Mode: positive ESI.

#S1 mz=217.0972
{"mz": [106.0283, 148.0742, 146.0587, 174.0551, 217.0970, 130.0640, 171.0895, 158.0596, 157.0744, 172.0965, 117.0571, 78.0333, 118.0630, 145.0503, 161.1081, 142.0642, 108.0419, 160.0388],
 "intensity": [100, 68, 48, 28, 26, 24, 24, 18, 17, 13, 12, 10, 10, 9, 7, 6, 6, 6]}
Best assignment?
Fragments with one fitting formula: 157.0744 C10H9N2+, 142.0642 C10H8N+, 78.0333 C5H4N+. Tentative formulas, best first: C9H14FN2O3+ (62% of fragment height). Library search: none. It comes off at 116 s.

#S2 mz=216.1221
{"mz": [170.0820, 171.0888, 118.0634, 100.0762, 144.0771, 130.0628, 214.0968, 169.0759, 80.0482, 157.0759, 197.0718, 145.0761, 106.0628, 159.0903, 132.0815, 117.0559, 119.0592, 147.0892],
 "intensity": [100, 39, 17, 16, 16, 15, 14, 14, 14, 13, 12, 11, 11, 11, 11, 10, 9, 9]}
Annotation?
Fragments with one fitting formula: 119.0592 C7H7N2+, 80.0482 C5H6N+. No confident formula. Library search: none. It comes off at 50 s.

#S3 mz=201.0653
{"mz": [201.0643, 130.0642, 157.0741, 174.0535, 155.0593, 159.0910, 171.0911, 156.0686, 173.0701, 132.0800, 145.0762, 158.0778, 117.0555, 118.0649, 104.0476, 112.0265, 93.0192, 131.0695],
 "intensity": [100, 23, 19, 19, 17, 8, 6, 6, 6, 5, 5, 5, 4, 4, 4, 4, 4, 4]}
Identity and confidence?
Neutral losses: HCN to 174.0535, CO to 173.0701, CH2O2 to 155.0593. Fragments with one fitting formula: 118.0649 C8H8N+. No confident formula. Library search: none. It comes off at 54 s.

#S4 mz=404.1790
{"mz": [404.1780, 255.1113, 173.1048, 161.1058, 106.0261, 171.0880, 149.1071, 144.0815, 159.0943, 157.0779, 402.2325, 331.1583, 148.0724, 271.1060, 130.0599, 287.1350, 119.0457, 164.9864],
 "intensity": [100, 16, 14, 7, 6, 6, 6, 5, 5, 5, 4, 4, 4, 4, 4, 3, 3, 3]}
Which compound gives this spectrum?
No confident formula. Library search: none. It comes off at 87 s.

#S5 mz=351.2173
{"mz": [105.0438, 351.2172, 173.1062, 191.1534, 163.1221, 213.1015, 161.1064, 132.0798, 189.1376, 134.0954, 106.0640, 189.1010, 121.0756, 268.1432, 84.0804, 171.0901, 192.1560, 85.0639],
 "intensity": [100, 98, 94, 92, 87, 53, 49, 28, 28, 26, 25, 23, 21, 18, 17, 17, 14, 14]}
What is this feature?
Fragments with one fitting formula: 163.1221 C10H15N2+, 134.0954 C9H12N+, 121.0756 C7H9N2+, 106.0640 C7H8N+, 105.0438 C6H5N2+. Tentative formulas, best first: C20H32ClN2O+ (93% of fragment height). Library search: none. It comes off at 16 s.

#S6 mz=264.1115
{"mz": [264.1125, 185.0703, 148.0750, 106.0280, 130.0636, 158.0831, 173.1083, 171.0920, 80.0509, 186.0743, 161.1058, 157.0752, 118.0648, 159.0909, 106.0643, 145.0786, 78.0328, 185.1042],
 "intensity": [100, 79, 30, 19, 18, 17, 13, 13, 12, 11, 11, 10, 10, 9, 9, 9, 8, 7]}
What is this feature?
Peaks explained: 185.0703 C11H9N2O+, 148.0750 C9H10NO+. C16H14N3O+; most likely C16H13N3O as [M+H]+. No structure assigned. Estimated probability 0.80. It comes off at 136 s.

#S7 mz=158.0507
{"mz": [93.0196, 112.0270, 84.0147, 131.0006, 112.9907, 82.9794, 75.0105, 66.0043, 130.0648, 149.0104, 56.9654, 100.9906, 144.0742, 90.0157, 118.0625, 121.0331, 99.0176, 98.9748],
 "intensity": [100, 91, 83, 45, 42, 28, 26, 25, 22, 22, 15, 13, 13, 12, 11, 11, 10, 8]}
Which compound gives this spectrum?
No confident formula. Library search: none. It comes off at 112 s.

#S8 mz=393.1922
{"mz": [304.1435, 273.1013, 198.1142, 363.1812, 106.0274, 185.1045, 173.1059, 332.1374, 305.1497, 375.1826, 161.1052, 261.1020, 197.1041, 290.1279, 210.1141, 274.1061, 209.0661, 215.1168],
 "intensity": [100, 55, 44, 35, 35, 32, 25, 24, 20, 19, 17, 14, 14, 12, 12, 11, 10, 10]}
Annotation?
Neutral losses: CH2O to 363.1812. No confident formula. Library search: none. It comes off at 72 s.

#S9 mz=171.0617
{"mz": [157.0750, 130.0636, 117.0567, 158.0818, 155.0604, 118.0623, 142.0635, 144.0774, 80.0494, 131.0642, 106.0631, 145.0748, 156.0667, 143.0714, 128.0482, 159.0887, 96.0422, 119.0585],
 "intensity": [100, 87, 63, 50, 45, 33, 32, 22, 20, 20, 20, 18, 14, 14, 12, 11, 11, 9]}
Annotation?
No confident formula. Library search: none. It comes off at 24 s.

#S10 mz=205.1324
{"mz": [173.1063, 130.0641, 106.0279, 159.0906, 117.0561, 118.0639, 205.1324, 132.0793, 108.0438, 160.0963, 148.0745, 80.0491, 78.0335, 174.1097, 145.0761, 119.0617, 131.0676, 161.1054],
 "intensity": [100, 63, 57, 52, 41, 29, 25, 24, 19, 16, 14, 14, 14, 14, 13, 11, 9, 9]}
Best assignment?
Main product ions: 148.0745 C9H10NO+, 118.0639 C8H8N+, 108.0438 C6H6NO+, 106.0279 C6H4NO+, 80.0491 C5H6N+, 78.0335 C5H4N+. Ion formula probably C12H17N2O+. Estimated probability 0.80. It comes off at 27 s.

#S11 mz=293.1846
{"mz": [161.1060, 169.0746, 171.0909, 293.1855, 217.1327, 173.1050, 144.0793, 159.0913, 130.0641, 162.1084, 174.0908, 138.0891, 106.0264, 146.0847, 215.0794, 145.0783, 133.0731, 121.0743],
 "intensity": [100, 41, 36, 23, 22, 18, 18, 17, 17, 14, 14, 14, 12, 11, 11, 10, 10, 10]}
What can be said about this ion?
Ion formula probably C16H25N2O3+. Estimated probability 0.72. It comes off at 63 s.

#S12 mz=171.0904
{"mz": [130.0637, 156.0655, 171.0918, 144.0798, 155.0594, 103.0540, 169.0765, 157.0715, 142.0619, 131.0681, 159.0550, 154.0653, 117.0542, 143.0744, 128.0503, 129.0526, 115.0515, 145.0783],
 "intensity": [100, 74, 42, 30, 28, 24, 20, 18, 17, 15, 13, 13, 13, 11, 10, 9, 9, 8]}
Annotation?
Ion formula probably C11H11N2+. This spectrum alone may not be enough to confirm it. It comes off at 60 s.

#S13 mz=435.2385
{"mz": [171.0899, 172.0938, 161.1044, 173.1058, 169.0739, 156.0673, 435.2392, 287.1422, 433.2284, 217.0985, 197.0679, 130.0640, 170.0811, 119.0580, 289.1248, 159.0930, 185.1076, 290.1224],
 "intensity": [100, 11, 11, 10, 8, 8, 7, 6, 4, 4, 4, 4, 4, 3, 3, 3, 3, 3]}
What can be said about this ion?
No confident formula. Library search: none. It comes off at 134 s.

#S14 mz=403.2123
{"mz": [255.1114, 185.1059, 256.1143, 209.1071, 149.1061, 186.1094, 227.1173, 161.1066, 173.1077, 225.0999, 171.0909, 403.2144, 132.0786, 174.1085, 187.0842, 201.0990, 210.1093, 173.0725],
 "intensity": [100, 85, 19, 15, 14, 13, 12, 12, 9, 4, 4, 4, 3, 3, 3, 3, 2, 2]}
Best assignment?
Fragments with one fitting formula: 149.1061 C9H13N2+. No confident formula. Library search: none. It comes off at 99 s.

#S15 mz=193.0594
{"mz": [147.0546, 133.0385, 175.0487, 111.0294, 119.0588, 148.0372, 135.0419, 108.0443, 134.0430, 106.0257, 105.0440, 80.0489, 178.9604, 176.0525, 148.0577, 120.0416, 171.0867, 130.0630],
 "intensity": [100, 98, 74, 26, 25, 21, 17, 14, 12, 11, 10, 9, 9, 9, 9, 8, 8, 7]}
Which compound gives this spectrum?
Neutral losses: H2O to 175.0487, CH2O2 to 147.0546, C2H4O2 to 133.0385, C2H2O3 to 119.0588. C9H9N2O3+; most likely C9H8N2O3 as [M+H]+. No structure assigned. Estimated probability 0.86. It comes off at 135 s.

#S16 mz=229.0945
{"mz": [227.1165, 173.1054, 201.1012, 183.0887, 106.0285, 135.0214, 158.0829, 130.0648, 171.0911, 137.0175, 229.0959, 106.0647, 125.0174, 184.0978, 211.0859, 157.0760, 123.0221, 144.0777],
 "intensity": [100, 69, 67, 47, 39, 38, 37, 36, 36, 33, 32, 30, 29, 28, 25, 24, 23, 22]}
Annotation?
Neutral losses: CH2O2 to 183.0887. Ion formula probably C13H13N2O2+. This spectrum alone may not be enough to confirm it. Estimated probability 0.57. It comes off at 40 s.
Candidates for C13H14N2O3 [M+H-H2O]+, with the chance of each: 0.30 N-Acetyltryptophan, CC(=O)NC(Cc1c[nH]c2ccccc12)C(=O)O; 0.70 none of these

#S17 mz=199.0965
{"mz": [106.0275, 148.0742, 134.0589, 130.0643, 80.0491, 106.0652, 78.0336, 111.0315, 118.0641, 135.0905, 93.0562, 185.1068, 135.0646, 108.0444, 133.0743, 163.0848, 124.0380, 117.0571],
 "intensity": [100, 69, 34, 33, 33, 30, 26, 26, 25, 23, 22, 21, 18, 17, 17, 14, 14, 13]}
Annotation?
Fragments with one fitting formula: 118.0641 C8H8N+, 80.0491 C5H6N+, 78.0336 C5H4N+. No confident formula. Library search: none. It comes off at 135 s.

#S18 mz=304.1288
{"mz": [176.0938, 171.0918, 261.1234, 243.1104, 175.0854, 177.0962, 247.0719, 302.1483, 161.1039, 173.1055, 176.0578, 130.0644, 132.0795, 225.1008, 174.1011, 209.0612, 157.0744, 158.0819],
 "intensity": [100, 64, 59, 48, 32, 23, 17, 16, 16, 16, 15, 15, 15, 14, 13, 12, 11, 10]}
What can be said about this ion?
Neutral losses: HNCO to 261.1234. Fragments with one fitting formula: 174.1011 C10H12N3+, 157.0744 C10H9N2+. No confident formula. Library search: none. It comes off at 106 s.

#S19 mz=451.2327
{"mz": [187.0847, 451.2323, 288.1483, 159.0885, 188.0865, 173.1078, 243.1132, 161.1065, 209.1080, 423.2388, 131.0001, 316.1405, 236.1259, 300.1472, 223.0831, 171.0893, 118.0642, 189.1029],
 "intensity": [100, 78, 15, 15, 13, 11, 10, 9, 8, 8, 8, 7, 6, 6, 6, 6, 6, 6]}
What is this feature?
Fragments with one fitting formula: 118.0642 C8H8N+. No confident formula. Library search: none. It comes off at 108 s.

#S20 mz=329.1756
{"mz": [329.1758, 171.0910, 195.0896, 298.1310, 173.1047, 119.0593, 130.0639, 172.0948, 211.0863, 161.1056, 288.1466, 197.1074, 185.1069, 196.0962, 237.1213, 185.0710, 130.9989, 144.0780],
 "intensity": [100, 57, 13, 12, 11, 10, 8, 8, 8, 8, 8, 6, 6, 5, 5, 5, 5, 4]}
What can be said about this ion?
Reads as calcium adduct ion (CaC17H27N3O+). Estimated probability 0.52. It comes off at 82 s.

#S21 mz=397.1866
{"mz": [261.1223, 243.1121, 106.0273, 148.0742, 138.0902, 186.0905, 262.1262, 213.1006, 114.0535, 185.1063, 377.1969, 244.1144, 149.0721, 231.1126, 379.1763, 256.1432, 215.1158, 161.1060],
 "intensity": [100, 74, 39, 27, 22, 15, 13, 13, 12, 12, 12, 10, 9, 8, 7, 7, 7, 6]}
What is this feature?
Fragments with one fitting formula: 138.0902 C8H12NO+, 114.0535 C5H8NO2+. No confident formula. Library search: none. It comes off at 135 s.

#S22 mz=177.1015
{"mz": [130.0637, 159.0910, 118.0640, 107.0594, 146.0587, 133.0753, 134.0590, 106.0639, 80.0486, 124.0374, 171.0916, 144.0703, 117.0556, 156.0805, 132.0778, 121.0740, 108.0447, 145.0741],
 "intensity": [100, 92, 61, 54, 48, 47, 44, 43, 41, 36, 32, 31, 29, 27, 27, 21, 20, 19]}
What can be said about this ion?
Neutral losses: CH5N to 146.0587. C10H13N2O+; most likely C10H12N2O as [M+H]+. No structure assigned. Estimated probability 0.76. It comes off at 101 s.

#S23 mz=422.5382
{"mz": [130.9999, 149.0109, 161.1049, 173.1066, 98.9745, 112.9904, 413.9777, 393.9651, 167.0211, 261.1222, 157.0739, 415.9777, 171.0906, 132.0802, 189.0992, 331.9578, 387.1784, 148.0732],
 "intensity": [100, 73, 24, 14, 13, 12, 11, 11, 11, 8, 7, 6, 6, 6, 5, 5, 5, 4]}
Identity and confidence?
No confident formula. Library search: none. It comes off at 108 s.

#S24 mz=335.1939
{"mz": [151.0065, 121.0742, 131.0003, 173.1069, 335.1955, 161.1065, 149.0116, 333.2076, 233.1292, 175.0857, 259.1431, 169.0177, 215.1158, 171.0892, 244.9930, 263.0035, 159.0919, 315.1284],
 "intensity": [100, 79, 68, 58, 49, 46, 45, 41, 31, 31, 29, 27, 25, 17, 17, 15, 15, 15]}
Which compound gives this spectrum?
No confident formula. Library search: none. It comes off at 98 s.

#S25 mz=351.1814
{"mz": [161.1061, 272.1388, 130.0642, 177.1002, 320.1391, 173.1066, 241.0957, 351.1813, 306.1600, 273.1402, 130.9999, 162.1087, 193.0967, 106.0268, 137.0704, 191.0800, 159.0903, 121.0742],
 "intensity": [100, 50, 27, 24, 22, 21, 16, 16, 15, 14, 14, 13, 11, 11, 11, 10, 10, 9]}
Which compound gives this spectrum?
Neutral losses: CH5N to 320.1391, CH3NO to 306.1600. Fragments with one fitting formula: 137.0704 C7H9N2O+. Tentative formulas, best first: C19H28ClN2O2+ (72% of fragment height). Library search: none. It comes off at 67 s.

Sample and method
Source: Mus musculus
Instrument: maXis
Study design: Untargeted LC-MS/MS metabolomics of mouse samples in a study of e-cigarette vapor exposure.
Sample: method: C18 reversed-phase UHPLC, positive mode, maXis Impact; extract: methanol
Data set: SEED - - E-cig
